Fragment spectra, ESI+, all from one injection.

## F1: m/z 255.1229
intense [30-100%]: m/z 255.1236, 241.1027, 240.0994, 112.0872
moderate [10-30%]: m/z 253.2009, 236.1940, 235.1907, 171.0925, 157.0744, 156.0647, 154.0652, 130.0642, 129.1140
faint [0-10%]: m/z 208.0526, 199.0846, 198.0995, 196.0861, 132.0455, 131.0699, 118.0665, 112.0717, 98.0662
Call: Best ion formula, uncertain: C14H15N4O+. This scan alone may not settle the call. It comes off at 196 s.

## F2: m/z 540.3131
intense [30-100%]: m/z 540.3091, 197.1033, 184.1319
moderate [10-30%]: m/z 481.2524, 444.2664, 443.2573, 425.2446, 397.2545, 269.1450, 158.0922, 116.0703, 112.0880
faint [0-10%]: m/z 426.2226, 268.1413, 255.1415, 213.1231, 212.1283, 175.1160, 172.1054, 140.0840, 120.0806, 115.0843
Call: Fragments with one fitting formula: 158.0922 C6H12N3O2+, 120.0806 C8H10N+, 116.0703 C5H10NO2+. No confident formula. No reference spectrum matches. It comes off at 212 s.

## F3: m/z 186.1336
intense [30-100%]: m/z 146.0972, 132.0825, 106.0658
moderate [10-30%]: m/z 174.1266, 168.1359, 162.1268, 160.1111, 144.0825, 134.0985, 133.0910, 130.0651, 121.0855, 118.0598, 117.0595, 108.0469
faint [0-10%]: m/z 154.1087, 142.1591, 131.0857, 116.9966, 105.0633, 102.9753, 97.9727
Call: Fragments with one fitting formula: 154.1087 C6H12N5+. No confident formula. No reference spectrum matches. It comes off at 228 s.

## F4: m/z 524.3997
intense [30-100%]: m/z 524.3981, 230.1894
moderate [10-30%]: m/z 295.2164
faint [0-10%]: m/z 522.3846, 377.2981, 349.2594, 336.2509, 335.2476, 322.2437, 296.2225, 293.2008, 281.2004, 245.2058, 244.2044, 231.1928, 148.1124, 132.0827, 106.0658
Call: Best ion formula, uncertain: C36H50N3+. It comes off at 258 s.

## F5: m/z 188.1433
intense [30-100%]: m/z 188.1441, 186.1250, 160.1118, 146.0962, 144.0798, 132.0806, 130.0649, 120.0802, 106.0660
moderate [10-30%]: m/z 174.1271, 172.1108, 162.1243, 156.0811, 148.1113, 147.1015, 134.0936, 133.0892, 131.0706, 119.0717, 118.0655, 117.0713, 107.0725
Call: Best ion formula, uncertain: C13H18N+. It comes off at 263 s.
Peaks:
- 106.0660 C7H8N+
- 107.0725 C7H9N+•
- 118.0655 C8H8N+
- 120.0802 C8H10N+
- 130.0649 C9H8N+
- 132.0806 C9H10N+
- 133.0892 C9H11N+•
- 146.0962 C10H12N+
- 148.1113 C10H14N+
- 160.1118 C11H14N+
- 174.1271 C12H16N+
- 188.1441 C13H18N+ (precursor)

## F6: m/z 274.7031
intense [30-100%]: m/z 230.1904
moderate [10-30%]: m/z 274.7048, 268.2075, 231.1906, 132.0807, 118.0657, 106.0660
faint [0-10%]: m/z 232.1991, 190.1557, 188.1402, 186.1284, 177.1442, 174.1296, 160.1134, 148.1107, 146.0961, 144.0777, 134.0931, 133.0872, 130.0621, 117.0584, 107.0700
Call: No confident formula. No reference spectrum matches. It comes off at 264 s.

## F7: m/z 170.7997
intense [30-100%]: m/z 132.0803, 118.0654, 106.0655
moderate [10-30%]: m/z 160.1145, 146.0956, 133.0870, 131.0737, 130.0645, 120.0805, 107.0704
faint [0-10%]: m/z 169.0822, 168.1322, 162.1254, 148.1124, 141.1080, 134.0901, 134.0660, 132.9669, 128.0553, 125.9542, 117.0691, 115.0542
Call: No confident formula. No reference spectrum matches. It comes off at 285 s.

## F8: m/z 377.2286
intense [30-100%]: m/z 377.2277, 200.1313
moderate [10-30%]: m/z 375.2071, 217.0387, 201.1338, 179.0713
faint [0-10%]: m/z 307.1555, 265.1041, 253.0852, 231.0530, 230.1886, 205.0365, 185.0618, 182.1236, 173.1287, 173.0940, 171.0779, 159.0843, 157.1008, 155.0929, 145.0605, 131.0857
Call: Fragments with one fitting formula: 173.1287 C8H17N2O2+, 157.1008 C12H13+, 155.0929 C6H11N4O+, 145.0605 C5H9N2O3+, 131.0857 C10H11+. No confident formula. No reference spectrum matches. It comes off at 287 s.

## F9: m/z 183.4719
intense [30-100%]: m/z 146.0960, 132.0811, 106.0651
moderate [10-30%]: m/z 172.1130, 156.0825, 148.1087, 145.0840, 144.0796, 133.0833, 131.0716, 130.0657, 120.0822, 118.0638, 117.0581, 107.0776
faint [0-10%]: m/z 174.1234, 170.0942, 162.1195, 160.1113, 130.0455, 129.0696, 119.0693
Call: No confident formula. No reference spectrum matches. It comes off at 292 s.

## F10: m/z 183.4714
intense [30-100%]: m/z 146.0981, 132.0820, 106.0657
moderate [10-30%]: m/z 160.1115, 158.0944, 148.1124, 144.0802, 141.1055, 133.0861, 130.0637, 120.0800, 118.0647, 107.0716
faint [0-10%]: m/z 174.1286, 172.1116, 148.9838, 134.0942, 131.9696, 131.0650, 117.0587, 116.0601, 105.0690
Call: No confident formula. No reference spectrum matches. It comes off at 294 s.

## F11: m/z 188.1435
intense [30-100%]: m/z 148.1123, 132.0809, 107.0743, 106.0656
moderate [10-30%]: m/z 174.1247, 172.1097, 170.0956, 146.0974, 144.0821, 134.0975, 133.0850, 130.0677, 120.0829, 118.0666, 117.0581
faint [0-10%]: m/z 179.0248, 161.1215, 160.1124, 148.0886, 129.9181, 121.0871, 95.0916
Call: The ion is C13H18N+. This scan alone may not settle the call. It comes off at 306 s.
Peaks:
- 106.0656 C7H8N+
- 117.0581 C8H7N+•
- 132.0809 C9H10N+
- 146.0974 C10H12N+
- 148.1123 C10H14N+
- 160.1124 C11H14N+

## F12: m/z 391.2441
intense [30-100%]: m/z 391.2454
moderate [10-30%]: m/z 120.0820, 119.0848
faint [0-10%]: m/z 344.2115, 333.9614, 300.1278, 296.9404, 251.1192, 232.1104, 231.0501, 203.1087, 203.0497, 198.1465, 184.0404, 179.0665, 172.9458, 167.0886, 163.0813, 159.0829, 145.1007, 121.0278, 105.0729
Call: Fragments with one fitting formula: 145.1007 C11H13+. No confident formula. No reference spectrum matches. It comes off at 315 s.

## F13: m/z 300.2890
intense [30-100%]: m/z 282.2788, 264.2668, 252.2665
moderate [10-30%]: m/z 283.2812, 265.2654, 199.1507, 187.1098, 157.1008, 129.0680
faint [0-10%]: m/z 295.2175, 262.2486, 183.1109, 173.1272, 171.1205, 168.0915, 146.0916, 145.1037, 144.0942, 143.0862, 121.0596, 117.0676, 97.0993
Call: Best ion formula, uncertain: C18H38NO2+. It comes off at 339 s.

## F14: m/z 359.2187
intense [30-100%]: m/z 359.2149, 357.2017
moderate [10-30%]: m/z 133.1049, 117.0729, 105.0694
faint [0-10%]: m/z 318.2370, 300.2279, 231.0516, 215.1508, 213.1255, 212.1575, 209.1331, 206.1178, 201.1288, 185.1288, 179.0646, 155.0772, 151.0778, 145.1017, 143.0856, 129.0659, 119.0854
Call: Fragments with one fitting formula: 145.1017 C11H13+, 143.0856 C11H11+, 129.0659 C5H9N2O2+, 119.0854 C9H11+, 105.0694 C8H9+. No confident formula. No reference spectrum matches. It comes off at 345 s.

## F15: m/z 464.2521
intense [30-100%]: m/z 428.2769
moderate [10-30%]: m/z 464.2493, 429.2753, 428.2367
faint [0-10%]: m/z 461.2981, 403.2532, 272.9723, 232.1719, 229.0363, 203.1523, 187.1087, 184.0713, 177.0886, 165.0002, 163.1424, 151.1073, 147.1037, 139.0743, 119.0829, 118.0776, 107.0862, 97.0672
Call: Fragments with one fitting formula: 151.1073 C5H15N2O3+, 107.0862 C8H11+. No confident formula. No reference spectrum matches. It comes off at 360 s.

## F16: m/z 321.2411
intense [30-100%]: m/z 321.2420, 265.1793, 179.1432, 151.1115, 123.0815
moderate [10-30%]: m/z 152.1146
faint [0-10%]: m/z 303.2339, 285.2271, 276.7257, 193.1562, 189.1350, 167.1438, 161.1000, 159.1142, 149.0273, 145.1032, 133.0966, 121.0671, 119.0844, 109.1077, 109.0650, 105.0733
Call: Best ion formula, uncertain: C20H33O3+. This scan alone may not settle the call. It comes off at 367 s.
Peaks:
- 109.0650 C7H9O+
- 123.0815 C8H11O+
- 151.1115 C10H15O+
- 167.1438 C11H19O+
- 179.1432 C12H19O+
- 265.1793 C16H25O3+
- 321.2420 C20H33O3+ (precursor)
Ranked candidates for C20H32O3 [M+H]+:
- 0.36 12,15-Epoxy-13,14-dimethyloctadeca-12,14,16-trienoic acid, CC=Cc1oc(CCCCCCCCCCC(=O)O)c(C)c1C
- 0.06 6-Oxocativic acid, CC1=CC(=O)C2C(C)(C)CCCC2(C)C1CCC(C)CC(=O)O
- 0.58 something else

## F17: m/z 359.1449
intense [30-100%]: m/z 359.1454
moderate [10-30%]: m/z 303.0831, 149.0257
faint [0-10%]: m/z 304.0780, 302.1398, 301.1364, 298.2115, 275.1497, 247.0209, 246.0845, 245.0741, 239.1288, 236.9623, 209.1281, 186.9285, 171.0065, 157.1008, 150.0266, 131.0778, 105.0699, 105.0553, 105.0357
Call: Losses from the precursor: C4H8 to 303.0831. Fragments with one fitting formula: 157.1008 C12H13+, 105.0699 C8H9+, 105.0553 C4H9O3+. No confident formula. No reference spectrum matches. It comes off at 384 s.

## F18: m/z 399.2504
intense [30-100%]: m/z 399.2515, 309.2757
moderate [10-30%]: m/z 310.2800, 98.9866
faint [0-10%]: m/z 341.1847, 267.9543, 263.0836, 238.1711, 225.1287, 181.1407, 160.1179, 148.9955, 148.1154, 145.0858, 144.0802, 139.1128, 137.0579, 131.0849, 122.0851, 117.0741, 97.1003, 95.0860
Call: The ion is C23H36NaO4+. This ion alone may not settle the call. It comes off at 398 s.

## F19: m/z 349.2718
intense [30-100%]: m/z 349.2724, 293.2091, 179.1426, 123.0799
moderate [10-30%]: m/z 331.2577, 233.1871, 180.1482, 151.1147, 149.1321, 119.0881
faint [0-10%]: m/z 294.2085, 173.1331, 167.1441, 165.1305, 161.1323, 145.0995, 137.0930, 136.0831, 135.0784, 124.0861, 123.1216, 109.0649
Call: Best ion formula, uncertain: C20H38NaO3+. The call may need more than this one scan. It comes off at 400 s.
Peaks:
- 109.0649 C7H9O+
- 123.0799 C8H11O+
- 135.0784 C7H12NaO+
- 137.0930 C7H14NaO+
- 149.1321 C11H17+
- 161.1323 C12H17+
- 167.1441 C11H19O+
- 173.1331 C13H17+
- 179.1426 C12H19O+
- 233.1871 C14H26NaO+
- 293.2091 C16H30NaO3+
- 349.2724 C20H38NaO3+ (precursor)

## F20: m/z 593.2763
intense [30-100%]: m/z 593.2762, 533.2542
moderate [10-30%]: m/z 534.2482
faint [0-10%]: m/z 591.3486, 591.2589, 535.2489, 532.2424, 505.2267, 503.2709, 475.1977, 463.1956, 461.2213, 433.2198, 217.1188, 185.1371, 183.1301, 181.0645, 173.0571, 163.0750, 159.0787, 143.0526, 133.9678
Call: Best ion formula, uncertain: C35H37N4O5+. It comes off at 457 s.
Peaks:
- 159.0787 C9H9N3+•
- 163.0750 C10H11O2+
- 181.0645 C13H9O+
- 217.1188 C9H17N2O4+
- 461.2213 C31H29N2O2+
- 475.1977 C26H27N4O5+
- 503.2709 C34H35N2O2+
- 505.2267 C33H31NO4+•
- 533.2542 C33H33N4O3+
- 593.2762 C35H37N4O5+ (precursor)

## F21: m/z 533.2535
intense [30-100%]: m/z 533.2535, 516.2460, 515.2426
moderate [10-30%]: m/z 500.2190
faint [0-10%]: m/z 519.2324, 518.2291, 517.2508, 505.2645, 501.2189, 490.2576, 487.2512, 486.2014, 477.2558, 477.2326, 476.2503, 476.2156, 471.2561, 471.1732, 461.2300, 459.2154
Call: Best ion formula, uncertain: C33H33N4O3+. It comes off at 458 s.
Peaks:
- 515.2426 C33H31N4O2+
- 533.2535 C33H33N4O3+ (precursor)

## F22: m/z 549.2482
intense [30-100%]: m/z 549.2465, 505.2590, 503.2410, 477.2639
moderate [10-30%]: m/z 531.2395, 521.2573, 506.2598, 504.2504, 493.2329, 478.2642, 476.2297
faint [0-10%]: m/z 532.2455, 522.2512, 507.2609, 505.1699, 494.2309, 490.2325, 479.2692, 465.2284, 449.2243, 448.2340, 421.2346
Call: Losses from the precursor: CO2 to 505.2590. Ranked ion formulas (unconfirmed): C24H41N2O10S+ 0.31. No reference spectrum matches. It comes off at 465 s.

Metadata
Species named by the depositors: Coral
Acquired on: Q Exactive
Study: Coral Organelles
Tags: Coral, non-targted metabolomics
Repository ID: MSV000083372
